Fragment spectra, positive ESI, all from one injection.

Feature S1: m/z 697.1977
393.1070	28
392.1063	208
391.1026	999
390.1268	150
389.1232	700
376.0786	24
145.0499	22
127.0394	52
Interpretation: [M+H]+ of C31H36O18; a weak lead is COc1cc(-c2oc3c(OC)c(O)c(OC)c(OC)c3c(=O)c2OC2OC(COC(=O)CC(C)(O)CC(=O)O)C(O)C(O)C2O)ccc1O or something close to it. Retention time: 285 s.
Peak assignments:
127.0394 = C6H7O3+
389.1232 = C20H21O8+
391.1026 = C19H19O9+
Candidates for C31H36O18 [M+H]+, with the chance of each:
COc1cc(-c2oc3c(OC)c(O)c(OC)c(OC)c3c(=O)c2OC2OC(COC(=O)CC(C)(O)CC(=O)O)C(O)C(O)C2O)ccc1O, p=0.17
not listed, p=0.83

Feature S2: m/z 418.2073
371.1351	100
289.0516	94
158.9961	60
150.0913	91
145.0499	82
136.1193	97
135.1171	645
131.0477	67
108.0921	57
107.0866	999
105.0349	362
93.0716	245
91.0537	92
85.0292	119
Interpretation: C19H32NO9+; most likely C19H28O9 as [M+NH4]+. No structure assigned. Another ion of the same compound would help confirm this. Retention time: 286 s.
Peak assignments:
85.0292 = C4H5O2+
91.0537 = C7H7+
107.0866 = C8H11+
135.1171 = C10H15+
145.0499 = C6H9O4+
150.0913 = C9H12NO+

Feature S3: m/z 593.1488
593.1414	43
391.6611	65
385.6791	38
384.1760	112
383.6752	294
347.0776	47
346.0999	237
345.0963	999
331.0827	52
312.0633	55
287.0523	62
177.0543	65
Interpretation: C27H29O15+; most likely C27H28O15 as [M+H]+. No structure assigned. Class: Flavonoids. Retention time: 288 s.
Peak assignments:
177.0543 = C10H9O3+
331.0827 = C17H15O7+
345.0963 = C18H17O7+
347.0776 = C17H15O8+

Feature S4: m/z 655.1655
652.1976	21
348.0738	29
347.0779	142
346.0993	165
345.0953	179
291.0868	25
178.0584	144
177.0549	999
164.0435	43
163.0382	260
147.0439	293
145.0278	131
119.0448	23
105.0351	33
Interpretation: Best ion formula, uncertain: C32H31O15+. Retention time: 293 s.
Peak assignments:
145.0278 = C9H5O2+
147.0439 = C9H7O2+
163.0382 = C9H7O3+
177.0549 = C10H9O3+
346.0993 = C25H14O2+•

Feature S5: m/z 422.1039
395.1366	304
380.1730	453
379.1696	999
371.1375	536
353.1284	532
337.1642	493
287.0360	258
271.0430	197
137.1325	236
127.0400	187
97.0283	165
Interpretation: Small ions: 137.1325 C10H17+, 97.0283 C5H5O2+. No formula scored well. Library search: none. Retention time: 294 s.

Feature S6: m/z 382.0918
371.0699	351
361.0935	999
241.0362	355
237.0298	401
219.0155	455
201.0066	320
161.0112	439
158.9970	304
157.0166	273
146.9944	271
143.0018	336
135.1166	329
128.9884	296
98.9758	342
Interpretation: Small ions: 135.1166 C10H15+. No formula scored well. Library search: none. Retention time: 296 s.

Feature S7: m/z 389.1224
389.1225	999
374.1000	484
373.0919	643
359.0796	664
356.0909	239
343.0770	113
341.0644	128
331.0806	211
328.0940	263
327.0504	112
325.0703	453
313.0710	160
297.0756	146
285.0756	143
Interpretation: The ion is C20H21O8+. Class: Flavonoids. Retention time: 304 s.
Peak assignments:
285.0756 = C16H13O5+ (C4H8O3 lost)
297.0756 = C17H13O5+ (C3H8O3 lost)
313.0710 = C17H13O6+ (C3H8O2 lost)
325.0703 = C18H13O6+ (C2H8O2 lost)
327.0504 = C17H11O7+ (C3H10O lost)
328.0940 = C18H16O6+•
331.0806 = C17H15O7+ (C3H6O lost)
341.0644 = C18H13O7+ (C2H8O lost)
373.0919 = C19H17O8+ (CH4 lost)
374.1000 = C19H18O8+•
389.1225 = C20H21O8+ precursor

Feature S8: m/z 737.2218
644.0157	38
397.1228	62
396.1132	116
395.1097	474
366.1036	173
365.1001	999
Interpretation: Candidate ion formulas, none certain: C27H42N2NaO20+ (93% of fragment height). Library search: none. Retention time: 333 s.

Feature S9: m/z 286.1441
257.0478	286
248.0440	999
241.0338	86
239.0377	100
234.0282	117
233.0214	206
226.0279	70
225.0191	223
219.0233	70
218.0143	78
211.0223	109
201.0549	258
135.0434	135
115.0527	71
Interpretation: Best ion formula, uncertain: C17H20NO3+. Some main peaks are unassigned, so the spectrum may be mixed. Retention time: 355 s.

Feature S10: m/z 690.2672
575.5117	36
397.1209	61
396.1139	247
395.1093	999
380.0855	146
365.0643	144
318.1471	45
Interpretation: Candidate ion formulas, none certain: C39H41NNaO9+ (93% of fragment height). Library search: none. Retention time: 366 s.

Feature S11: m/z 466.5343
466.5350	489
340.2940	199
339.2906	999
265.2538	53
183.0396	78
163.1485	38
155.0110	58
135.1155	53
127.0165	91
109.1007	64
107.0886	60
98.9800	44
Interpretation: Best ion formula, uncertain: C32H68N+. This scan alone may not settle the call. Some main peaks are unassigned, so the spectrum may be mixed. Retention time: 478 s.

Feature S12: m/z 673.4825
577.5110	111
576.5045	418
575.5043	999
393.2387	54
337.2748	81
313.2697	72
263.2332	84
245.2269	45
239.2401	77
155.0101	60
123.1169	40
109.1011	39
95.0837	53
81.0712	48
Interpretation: C37H70O8P+; most likely C37H69O8P as [M+H]+. No structure assigned. This scan alone may not settle the call. Retention time: 533 s.
Peak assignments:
155.0101 = C3H8O5P+
245.2269 = C18H29+
337.2748 = C21H37O3+
393.2387 = C19H38O6P+
575.5043 = C37H67O4+ (H3PO4 lost)

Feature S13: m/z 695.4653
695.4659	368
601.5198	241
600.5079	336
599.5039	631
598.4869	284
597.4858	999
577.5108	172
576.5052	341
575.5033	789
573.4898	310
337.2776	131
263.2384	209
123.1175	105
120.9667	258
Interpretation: C37H69NaO8P+; most likely C37H69O8P as [M+Na]+. No structure assigned. Retention time: 567 s.

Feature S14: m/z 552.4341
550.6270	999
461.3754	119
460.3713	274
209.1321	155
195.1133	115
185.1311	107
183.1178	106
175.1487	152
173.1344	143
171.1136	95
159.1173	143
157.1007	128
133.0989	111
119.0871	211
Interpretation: Small ions: 159.1173 C12H15+, 157.1007 C12H13+. No formula scored well. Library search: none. Retention time: 676 s.

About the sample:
Source given for the study: food metagenome
MS platform: maXis
Study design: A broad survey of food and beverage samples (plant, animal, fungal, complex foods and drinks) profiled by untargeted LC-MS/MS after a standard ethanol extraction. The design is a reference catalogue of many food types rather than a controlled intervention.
Material: Orange_peel
Extract: ethanol-water (19:1)
Setting: solid material, frozen
Method: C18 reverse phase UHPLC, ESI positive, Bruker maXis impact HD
Food category: food_source_plant
Data set: GFOP - Food - Beverage - Data set 1
